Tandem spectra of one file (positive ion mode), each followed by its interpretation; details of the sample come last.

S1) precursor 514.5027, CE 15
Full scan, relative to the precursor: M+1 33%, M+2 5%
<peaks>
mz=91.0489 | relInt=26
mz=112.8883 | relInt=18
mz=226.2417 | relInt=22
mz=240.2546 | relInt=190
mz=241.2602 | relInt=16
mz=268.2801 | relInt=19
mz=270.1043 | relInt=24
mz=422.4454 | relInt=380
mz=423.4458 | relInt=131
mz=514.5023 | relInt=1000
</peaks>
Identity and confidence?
Unassigned. It comes off at 141 s.

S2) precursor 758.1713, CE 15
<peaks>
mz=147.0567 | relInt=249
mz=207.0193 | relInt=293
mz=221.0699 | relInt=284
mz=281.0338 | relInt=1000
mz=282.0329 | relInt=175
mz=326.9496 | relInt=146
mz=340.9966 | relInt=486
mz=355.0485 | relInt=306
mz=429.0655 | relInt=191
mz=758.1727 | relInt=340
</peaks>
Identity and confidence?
No annotation. It comes off at 151 s.

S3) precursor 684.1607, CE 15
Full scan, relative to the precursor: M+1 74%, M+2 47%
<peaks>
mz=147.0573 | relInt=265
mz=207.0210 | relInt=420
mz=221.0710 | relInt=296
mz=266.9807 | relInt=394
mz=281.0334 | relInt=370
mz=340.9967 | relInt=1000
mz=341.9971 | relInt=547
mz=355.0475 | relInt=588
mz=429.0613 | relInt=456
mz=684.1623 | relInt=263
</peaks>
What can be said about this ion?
Ranked ion formulas (unconfirmed): C36H31NO11P+ (score 0.30, explains 96%). It comes off at 131 s.

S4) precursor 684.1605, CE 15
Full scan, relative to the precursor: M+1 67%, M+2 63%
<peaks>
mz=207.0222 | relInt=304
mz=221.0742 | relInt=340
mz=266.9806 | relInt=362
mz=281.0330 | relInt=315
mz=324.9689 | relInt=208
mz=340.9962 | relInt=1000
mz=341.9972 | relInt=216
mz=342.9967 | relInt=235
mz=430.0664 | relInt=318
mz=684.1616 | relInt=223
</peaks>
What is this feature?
Ranked ion formulas (unconfirmed): C36H31NO11P+ (score 0.27, explains 96%). It comes off at 111 s.

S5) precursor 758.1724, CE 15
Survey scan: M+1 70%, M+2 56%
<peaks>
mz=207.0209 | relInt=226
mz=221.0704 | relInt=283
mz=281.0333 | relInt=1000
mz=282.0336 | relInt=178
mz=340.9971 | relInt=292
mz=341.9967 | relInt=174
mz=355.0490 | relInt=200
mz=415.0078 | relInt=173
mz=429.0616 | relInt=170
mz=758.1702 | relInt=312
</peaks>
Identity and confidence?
Ranked ion formulas (unconfirmed): C31H37NO19P+ (score 0.23, explains 96%). It comes off at 140 s.

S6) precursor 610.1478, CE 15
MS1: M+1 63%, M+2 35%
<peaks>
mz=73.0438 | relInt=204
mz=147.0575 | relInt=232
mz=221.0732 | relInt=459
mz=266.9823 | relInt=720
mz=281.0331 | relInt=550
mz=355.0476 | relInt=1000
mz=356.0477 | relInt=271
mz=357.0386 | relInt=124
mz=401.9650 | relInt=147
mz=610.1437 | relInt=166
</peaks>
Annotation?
Ranked ion formulas (unconfirmed): C31H29ClNO10+ (score 0.08, explains 92%). It comes off at 139 s.

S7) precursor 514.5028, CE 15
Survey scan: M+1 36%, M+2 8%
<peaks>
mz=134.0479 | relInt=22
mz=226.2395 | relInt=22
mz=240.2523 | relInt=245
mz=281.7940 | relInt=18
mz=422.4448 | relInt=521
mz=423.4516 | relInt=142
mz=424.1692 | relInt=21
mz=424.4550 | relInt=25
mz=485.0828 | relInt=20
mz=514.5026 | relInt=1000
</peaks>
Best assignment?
No confident match or formula. It comes off at 151 s.

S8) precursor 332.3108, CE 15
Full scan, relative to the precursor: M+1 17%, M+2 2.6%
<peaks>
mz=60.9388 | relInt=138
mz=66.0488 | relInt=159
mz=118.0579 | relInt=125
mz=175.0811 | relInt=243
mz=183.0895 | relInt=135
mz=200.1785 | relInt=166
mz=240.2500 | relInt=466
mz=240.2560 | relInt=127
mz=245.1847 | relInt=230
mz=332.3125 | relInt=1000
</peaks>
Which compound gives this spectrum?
No confident match or formula. It comes off at 94 s.

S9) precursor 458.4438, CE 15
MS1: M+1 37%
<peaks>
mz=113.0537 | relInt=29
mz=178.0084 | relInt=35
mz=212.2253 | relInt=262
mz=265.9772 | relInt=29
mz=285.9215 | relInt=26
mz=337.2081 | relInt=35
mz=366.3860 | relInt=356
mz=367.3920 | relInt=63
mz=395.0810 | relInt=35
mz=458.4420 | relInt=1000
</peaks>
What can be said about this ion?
Ranked ion formulas (unconfirmed): C30H56N3+ (score 0.09, explains 38%). It comes off at 124 s.

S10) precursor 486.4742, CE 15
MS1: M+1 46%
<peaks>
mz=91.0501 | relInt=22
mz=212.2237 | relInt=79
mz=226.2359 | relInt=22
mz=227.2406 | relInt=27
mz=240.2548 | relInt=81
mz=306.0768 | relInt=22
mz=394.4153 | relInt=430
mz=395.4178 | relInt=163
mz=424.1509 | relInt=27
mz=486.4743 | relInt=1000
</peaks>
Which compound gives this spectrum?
Ranked ion formulas (unconfirmed): C32H60N3+ (score 0.09, explains 53%). It comes off at 145 s.

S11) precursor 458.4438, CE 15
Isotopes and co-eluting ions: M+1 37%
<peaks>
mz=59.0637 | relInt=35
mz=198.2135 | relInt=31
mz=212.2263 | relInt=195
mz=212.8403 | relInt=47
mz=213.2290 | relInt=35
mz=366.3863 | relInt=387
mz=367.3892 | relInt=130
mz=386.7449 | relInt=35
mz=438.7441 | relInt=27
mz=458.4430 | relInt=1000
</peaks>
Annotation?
Ranked ion formulas (unconfirmed): C30H56N3+ (score 0.13, explains 42%). It comes off at 124 s.

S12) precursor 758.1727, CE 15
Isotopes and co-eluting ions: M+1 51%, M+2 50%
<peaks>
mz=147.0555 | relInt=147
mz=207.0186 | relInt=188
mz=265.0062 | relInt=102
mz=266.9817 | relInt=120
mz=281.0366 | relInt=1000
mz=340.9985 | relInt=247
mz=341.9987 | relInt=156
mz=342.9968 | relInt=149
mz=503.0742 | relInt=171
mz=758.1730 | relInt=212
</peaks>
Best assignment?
Ranked ion formulas (unconfirmed): C24H41NO24P+ (score 0.08, explains 96%). It comes off at 99 s.

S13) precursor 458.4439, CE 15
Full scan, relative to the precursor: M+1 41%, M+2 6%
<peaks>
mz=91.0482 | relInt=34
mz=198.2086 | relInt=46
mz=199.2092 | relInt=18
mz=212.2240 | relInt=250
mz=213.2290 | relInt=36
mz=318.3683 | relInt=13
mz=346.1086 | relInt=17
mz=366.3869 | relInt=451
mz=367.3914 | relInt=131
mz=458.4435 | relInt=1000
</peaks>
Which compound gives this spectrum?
Ranked ion formulas (unconfirmed): C30H56N3+ (score 0.19, explains 54%). It comes off at 135 s.

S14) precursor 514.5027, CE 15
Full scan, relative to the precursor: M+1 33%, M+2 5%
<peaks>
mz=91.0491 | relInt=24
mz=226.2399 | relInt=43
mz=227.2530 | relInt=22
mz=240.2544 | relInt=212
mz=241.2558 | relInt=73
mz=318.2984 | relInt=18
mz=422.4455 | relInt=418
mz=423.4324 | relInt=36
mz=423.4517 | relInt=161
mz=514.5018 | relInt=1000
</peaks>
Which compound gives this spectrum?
Unassigned. It comes off at 141 s.

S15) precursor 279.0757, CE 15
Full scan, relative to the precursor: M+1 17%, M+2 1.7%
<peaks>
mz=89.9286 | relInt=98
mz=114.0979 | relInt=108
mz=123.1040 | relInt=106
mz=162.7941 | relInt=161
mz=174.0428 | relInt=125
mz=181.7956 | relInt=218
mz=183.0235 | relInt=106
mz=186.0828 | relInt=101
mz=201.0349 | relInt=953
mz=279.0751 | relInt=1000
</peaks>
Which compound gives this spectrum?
No annotation. It comes off at 140 s.

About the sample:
Acquired on: Waters SYNAPT G2-S
